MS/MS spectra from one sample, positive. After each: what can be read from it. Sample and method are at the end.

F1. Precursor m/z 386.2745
S, above 30% of base peak: 103.075 [C5H11O2+], 147.101 [C7H15O3+] | M, 5-30%: 89.060 [C4H9O2+], 133.086, 287.128, 305.138, 333.133, 333.170, 351.145, 369.155, 369.247 [C17H37O8+] | W, below 5%: 253.164 [C11H25O6+], 323.149, 351.182
Call: Tentatively 1,3-bis[2-[2-(2-methoxyethoxy)ethoxy]ethoxy]propane, COCCOCCOCCOCCCOCCOCCOCCOC or a related isomer (C17H36O8, [M+NH4]+). Estimated probability 0.51. Retention 4.9 min.
Candidates for C17H36O8 [M+NH4]+, with the chance of each: CCOCCOCCOCCOCCOCCOCCOCCOC 0.09 | 1,3-bis[2-[2-(2-methoxyethoxy)ethoxy]ethoxy]propane, COCCOCCOCCOCCCOCCOCCOCCOC 0.08 | something else 0.83

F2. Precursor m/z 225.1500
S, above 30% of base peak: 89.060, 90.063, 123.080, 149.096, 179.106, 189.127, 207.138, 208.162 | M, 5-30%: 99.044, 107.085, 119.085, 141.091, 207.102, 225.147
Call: Small ions: 149.096 C10H13O+, 141.091 C8H13O2+, 123.080 C8H11O+, 119.085 C9H11+, 107.085 C8H11+, 99.044 C5H7O2+, 89.060 C4H9O2+. Commonly read as 89.060 (polyethylene glycol unit), though other structures fit. Retention 5.3 min.

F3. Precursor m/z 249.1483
S, above 30% of base peak: 119.085 [C9H11+], 131.085 [C10H11+], 137.132 [C10H17+], 145.101, 159.080 [C11H11O+], 161.096 [C11H13O+], 187.075 [C12H11O2+], 189.091 [C12H13O2+], 189.127 [C13H17O+], 203.109, 203.142 [C14H19O+], 231.101, 231.138 [C15H19O2+], 249.148 [C15H21O3+ precursor]
Call: Ion C15H21O3+, likely [M+H]+ of C15H20O3; structure open. Estimated probability 0.97. Retention 5.4 min.

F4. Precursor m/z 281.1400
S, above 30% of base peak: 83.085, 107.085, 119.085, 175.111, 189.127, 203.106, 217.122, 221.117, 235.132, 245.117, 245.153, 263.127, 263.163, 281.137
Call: Small ions: 119.085 C9H11+, 107.085 C8H11+, 83.085 C6H11+. Retention 5.7 min.

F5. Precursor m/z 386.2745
S, above 30% of base peak: 103.075 [C5H11O2+], 147.101 [C7H15O3+] | M, 5-30%: 87.044 [C4H7O2+], 89.060 [C4H9O2+], 103.039 [C4H7O3+], 133.086, 287.127, 305.137, 323.148, 333.132, 333.169, 351.143, 351.180, 369.153
Call: Tentatively 1,3-bis[2-[2-(2-methoxyethoxy)ethoxy]ethoxy]propane, COCCOCCOCCOCCCOCCOCCOCCOC or a related isomer (C17H36O8, [M+NH4]+). Estimated probability 0.51. Retention 5.0 min.
Candidates for C17H36O8 [M+NH4]+, with the chance of each: CCOCCOCCOCCOCCOCCOCCOCCOC 0.09 | 1,3-bis[2-[2-(2-methoxyethoxy)ethoxy]ethoxy]propane, COCCOCCOCCOCCCOCCOCCOCCOC 0.08 | something else 0.83

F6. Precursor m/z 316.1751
S, above 30% of base peak: 99.044 [C5H7O2+], 183.101 [C10H15O3+], 263.127 [C15H19O4+], 281.138 [C15H21O5+] | M, 5-30%: 119.085 [C9H11+], 123.080 [C8H11O+], 165.091 [C10H13O2+], 203.106 [C13H15O2+], 217.122 [C14H17O2+], 221.117 [C13H17O3+], 235.132 [C14H19O3+], 245.117 [C15H17O3+], 253.143 [C14H21O4+], 299.148 [C15H23O6+]
Call: Ion C15H26NO6+, likely [M+NH4]+ of C15H22O6; structure open. A better scan would help confirm this. Estimated probability 0.86. Retention 5.2 min.

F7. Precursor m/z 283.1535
S, above 30% of base peak: 99.044 [C5H7O2+], 163.112 [C11H15O+], 201.127 [C14H17O+], 205.122 [C13H17O2+], 219.138 [C14H19O2+], 247.132 [C15H19O3+], 248.136, 265.143 [C15H21O4+], 266.146 | M, 5-30%: 145.101, 159.117, 223.132 [C13H19O3+], 230.125, 283.151 [C15H23O5+ precursor]
Call: Ion C15H23O5+, likely [M+H]+ of C15H22O5; structure open. Estimated probability 0.85. Retention 5.7 min.
Candidates for C15H22O5 [M+H]+, with the chance of each: artemisinin, CC1CCC2C(C)C(=O)OC3OC4(C)CCC1C32OO4 0.44 | CCC1C(=O)OC2OC3(C)CCC4CCCC1C42OO3 0.16 | CC1CCC2C(C)C(=O)OC3OC4CC1C32OC4(C)O 0.07 | CC1=COC2OC3(C)CCC4C(C)C(O)CC1C24OO3 0.05 | CC1CCC2CC(=O)OC3(C)OC4(C)CCC1C23OO4 0.04 | something else 0.24

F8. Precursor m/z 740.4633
S, above 30% of base peak: 89.060 [C4H9O2+ from *CCOCCO], 133.086 | M, 5-30%: 87.044 [C4H7O2+], 131.070 [C6H11O3+], 177.112 [C8H17O4+ from *CCOCCOCCOCCO] | W, below 5%: 103.039, 107.070, 117.091, 130.086, 175.096, 221.138, 447.344, 723.435
Call: Likely HO-PEG16-OH, OCCOCCOCCOCCOCCOCCOCCOCCOCCOCCOCCOCCOCCOCCOCCOCCO (C32H66O17, [M+NH4]+). Class: Organooxygen compounds. Estimated probability 0.84. Retention 5.0 min.
Candidates for C32H66O17 [M+NH4]+, with the chance of each: HO-PEG16-OH, OCCOCCOCCOCCOCCOCCOCCOCCOCCOCCOCCOCCOCCOCCOCCOCCO 0.84 | something else 0.16

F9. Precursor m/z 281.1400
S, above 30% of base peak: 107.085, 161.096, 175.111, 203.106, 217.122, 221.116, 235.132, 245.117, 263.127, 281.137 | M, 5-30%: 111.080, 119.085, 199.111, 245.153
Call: Small ions: 119.085 C9H11+, 111.080 C7H11O+, 107.085 C8H11+. Retention 5.2 min.

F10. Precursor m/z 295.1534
S, above 30% of base peak: 95.085 [C7H11+], 99.044 [C5H7O2+], 107.085 [C8H11+], 109.065 [C7H9O+], 119.085 [C9H11+], 135.080 [C9H11O+], 153.091 [C9H13O2+], 175.111 [C12H15O+], 193.122 [C12H17O2+], 211.132 [C12H19O3+], 231.138 [C15H19O2+], 259.132 [C16H19O3+], 277.143 [C16H21O4+], 295.152 [C16H23O5+ precursor]
Call: Ion C16H23O5+, likely [M+H]+ of C16H22O5; structure open. A better scan would help confirm this. Estimated probability 0.78. Retention 5.6 min.
Candidates for C16H22O5 [M+H]+, with the chance of each: CC1=C(C=O)OC2OC3(C)CCC4C(C)CCC1C24OO3 0.07 | CC1CCC2C(C)C(=O)OC3OC4(C)CCC1C32C(=O)O4 0.03 | something else 0.90

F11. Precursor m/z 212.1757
S, above 30% of base peak: 152.143 [C10H18N+], 170.154 [C10H20NO+], 212.176 [C11H22N3O+ precursor] | W, below 5%: 93.070, 107.085, 108.089, 109.101, 110.096, 134.104, 148.075, 166.121, 176.151, 194.167, 195.102
Call: Ion C11H22N3O+, likely [M+H]+ of C11H21N3O; structure open. Estimated probability 0.81. Retention 5.6 min.

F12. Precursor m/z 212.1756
S, above 30% of base peak: 152.143 [C10H18N+], 170.154 [C10H20NO+], 212.176 [C11H22N3O+ precursor] | W, below 5%: 93.070, 95.049, 96.052, 107.085, 109.101, 110.096, 135.080, 166.121, 180.101, 194.125, 195.103
Call: Ion C11H22N3O+, likely [M+H]+ of C11H21N3O; structure open. Estimated probability 0.82. Retention 5.5 min.

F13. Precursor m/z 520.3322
S, above 30% of base peak: 87.044 [C4H7O2+] | M, 5-30%: 89.060 [C4H9O2+ from *CCOCCO], 95.049 [C6H7O+], 113.059 [C6H9O2+], 131.070 [C6H11O3+], 133.086, 157.086 [C8H13O3+], 175.096 [C8H15O4+] | W, below 5%: 117.091, 177.112 [C8H17O4+ from *CCOCCOCCOCCO], 201.112, 219.122, 439.253, 520.333 [C22H50NO12+ precursor]
Call: Likely undecaethylene glycol, OCCOCCOCCOCCOCCOCCOCCOCCOCCOCCOCCO (C22H46O12, [M+NH4]+). Class: Organooxygen compounds. Estimated probability 0.71. Retention 4.9 min.
Candidates for C22H46O12 [M+NH4]+, with the chance of each: undecaethylene glycol, OCCOCCOCCOCCOCCOCCOCCOCCOCCOCCOCCO 0.71 | something else 0.29

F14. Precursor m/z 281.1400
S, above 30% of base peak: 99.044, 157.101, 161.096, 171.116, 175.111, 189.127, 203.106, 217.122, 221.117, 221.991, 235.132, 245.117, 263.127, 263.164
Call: Small ions: 171.116 C13H15+, 157.101 C12H13+, 99.044 C5H7O2+. Retention 5.3 min.

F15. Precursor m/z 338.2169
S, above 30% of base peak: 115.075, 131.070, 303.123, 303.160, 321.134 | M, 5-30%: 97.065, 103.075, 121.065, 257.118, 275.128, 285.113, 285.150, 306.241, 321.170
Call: Small ions: 131.070 C6H11O3+, 121.065 C8H9O+, 115.075 C6H11O2+, 103.075 C5H11O2+, 97.065 C6H9O+. Retention 5.8 min.

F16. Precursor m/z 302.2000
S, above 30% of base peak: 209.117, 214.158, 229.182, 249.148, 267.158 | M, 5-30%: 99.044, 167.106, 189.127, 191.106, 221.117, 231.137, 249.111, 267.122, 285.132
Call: Small ions: 99.044 C5H7O2+. Retention 5.1 min.

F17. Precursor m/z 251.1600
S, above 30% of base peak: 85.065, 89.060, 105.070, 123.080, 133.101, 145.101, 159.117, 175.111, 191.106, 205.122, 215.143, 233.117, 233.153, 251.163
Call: Small ions: 89.060 C4H9O2+, 85.065 C5H9O+. Commonly read as 89.060 (polyethylene glycol unit), though other structures fit. Retention 5.8 min.

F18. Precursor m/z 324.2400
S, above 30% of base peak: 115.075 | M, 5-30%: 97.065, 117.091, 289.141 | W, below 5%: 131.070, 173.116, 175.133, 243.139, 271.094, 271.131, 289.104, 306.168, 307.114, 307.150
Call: Small ions: 117.091 C6H13O2+, 115.075 C6H11O2+, 97.065 C6H9O+. Retention 5.4 min.

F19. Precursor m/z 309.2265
S, above 30% of base peak: 117.091 [C6H13O2+] | M, 5-30%: 93.070 [C7H9+], 121.101, 149.060, 175.133 [C9H19O3+], 203.106, 217.122, 245.117, 245.154, 263.127, 273.148, 291.122, 291.159, 309.225 [C15H33O6+ precursor]
Call: Best ion formula, uncertain: C15H33O6+. Estimated probability 0.60. Retention 5.2 min.
Candidates for C15H32O6 [M+H]+, with the chance of each: PPG (5), CC(O)COC(C)COC(C)COC(C)COC(C)CO 0.14 | CC(O)COCC(C)OC(C)COCC(C)OC(C)CO 0.06 | CC(O)COC(C)COCC(C)OCC(C)OCC(C)O 0.05 | something else 0.75

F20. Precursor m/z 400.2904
S, above 30% of base peak: 89.060 [C4H9O2+], 133.086 | M, 5-30%: 99.044 [C5H7O2+], 103.075 [C5H11O2+], 117.091 [C6H13O2+], 191.128 [C9H19O4+], 301.143, 319.154, 329.175, 347.149, 347.186, 365.159, 365.197, 383.262 [C18H39O8+]
Call: Ion C18H42NO8+, likely [M+NH4]+ of C18H38O8; structure open. A better scan would help confirm this. Estimated probability 0.89. Retention 5.3 min.

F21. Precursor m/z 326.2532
S, above 30% of base peak: 117.091 [C6H13O2+], 175.133 [C9H19O3+], 309.226 [C15H33O6+] | M, 5-30%: 115.075 [C6H11O2+], 193.143 [C9H21O4+], 233.174 [C12H25O4+] | W, below 5%: 99.080 [C6H11O+], 101.096, 135.101, 251.185, 273.111, 291.122, 291.158, 309.132
Call: Tentatively PPG (5), CC(O)COC(C)COC(C)COC(C)COC(C)CO or a related isomer (C15H32O6, [M+NH4]+). Estimated probability 0.57. Retention 5.3 min.
Candidates for C15H32O6 [M+NH4]+, with the chance of each: PPG (5), CC(O)COC(C)COC(C)COC(C)COC(C)CO 0.33 | OCCCOCCCOCCCOCCCOCCCO 0.22 | CC(O)COCC(C)OCC(C)OCC(C)OCC(C)O (in silico) 0.06 | CC(O)COC(C)COCC(C)OCC(C)OCC(C)O 0.04 | CC(O)COCC(C)OC(C)COCC(C)OC(C)CO 0.03 | something else 0.32

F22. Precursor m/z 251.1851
S, above 30% of base peak: 89.060 [C4H9O2+], 233.154 | M, 5-30%: 99.044 [C5H7O2+], 105.070 [C8H9+], 107.085 [C8H11+], 133.086, 133.101, 145.101, 173.132, 175.111, 191.106, 205.122, 215.143, 233.117
Call: Tentatively Tetraethyleneglycol monobutyl ether, CCCCOCCOCCOCCOCCO or a related isomer (C12H26O5, [M+H]+). Estimated probability 0.55. Retention 5.6 min.
Candidates for C12H26O5 [M+H]+, with the chance of each: Tetraethyleneglycol monobutyl ether, CCCCOCCOCCOCCOCCO 0.40 | something else 0.60

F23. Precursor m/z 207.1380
S, above 30% of base peak: 189.054 | M, 5-30%: 89.060, 105.070 [C8H9+], 119.085 [C9H11+], 133.101, 147.080 [C10H11O+], 147.117, 149.096 [C10H13O+], 161.096 [C11H13O+], 161.132 [C12H17+], 176.083, 189.090, 189.127 [C13H17O+], 207.137 [C13H19O2+ precursor]
Call: Ion formula C13H19O2+; adduct and structure open. Estimated probability 0.99. Retention 5.8 min.

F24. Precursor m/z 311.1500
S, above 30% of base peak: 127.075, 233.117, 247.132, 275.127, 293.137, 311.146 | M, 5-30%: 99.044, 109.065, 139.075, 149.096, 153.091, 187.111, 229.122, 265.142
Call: Small ions: 153.091 C9H13O2+, 149.096 C10H13O+, 139.075 C8H11O2+, 127.075 C7H11O2+, 109.065 C7H9O+, 99.044 C5H7O2+. Retention 5.0 min.

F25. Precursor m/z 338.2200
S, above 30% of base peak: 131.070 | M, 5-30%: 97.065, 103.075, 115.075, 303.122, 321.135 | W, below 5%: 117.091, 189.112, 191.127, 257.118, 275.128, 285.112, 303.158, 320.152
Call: Small ions: 131.070 C6H11O3+, 115.075 C6H11O2+, 103.075 C5H11O2+, 97.065 C6H9O+. Retention 5.5 min.

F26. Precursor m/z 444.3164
S, above 30% of base peak: 89.060 [C4H9O2+], 103.075 [C5H11O2+], 133.086, 147.101 [C7H15O3+] | M, 5-30%: 87.044 [C4H7O2+], 101.060 [C5H9O2+], 103.039 [C4H7O3+], 117.091 [C6H13O2+], 161.117 [C8H17O3+], 191.128 [C9H19O4+], 205.143 [C10H21O4+], 391.175, 409.140, 427.289 [C20H43O9+]
Call: Ion C20H46NO9+, likely [M+NH4]+ of C20H42O9; structure open. Estimated probability 0.89. Retention 5.3 min.

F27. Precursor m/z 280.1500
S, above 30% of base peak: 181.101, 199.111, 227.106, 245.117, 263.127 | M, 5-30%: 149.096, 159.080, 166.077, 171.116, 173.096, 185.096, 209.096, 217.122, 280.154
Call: Not annotated. Retention 5.8 min.

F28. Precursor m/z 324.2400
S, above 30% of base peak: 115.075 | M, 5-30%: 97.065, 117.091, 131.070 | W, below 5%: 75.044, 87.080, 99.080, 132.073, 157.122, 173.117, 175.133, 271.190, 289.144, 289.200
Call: Small ions: 117.091 C6H13O2+, 115.075 C6H11O2+, 97.065 C6H9O+. Retention 5.5 min.

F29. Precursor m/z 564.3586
S, above 30% of base peak: 87.044 [C4H7O2+], 89.060 [C4H9O2+ from *CCOCCO] | M, 5-30%: 79.054 [C6H7+], 95.049 [C6H7O+], 99.044 [C5H7O2+], 103.039 [C4H7O3+], 107.085 [C8H11+], 113.059 [C6H9O2+], 121.064 [C8H9O+], 131.070 [C6H11O3+], 133.086, 165.090 [C10H13O2+], 177.112 [C8H17O4+ from *CCOCCOCCOCCO], 447.346
Call: Likely dodecaethylene glycol, OCCOCCOCCOCCOCCOCCOCCOCCOCCOCCOCCOCCO (C24H50O13, [M+NH4]+). Estimated probability 0.81. Retention 5.1 min.
Candidates for C24H50O13 [M+NH4]+, with the chance of each: dodecaethylene glycol, OCCOCCOCCOCCOCCOCCOCCOCCOCCOCCOCCOCCO 0.81 | something else 0.19
